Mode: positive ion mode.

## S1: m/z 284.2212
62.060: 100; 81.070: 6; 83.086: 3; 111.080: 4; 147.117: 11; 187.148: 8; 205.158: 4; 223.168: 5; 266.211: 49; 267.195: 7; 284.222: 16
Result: A weak lead: NAE 14:2;O, C16H29NO3, [M+H]+. Estimated probability 0.50. It comes off at 659 s.
Peaks:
62.060 C2H8NO+
81.070 C6H9+
111.080 C7H11O+
147.117 C11H15+
187.148 C14H19+
205.158 C14H21O+
223.168 C14H23O2+
266.211 C16H28NO2+
267.195 C16H27O3+
284.222 C16H30NO3+ precursor

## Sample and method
Method: positive ionization, MS/MS, C18 HPLC-HRMS
Run type: pooled QC
Title: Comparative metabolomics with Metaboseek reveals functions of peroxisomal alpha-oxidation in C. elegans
Keywords: metabolomics, C. elegans, alpha-oxidation, beta-oxidation, peroxisome, comparative
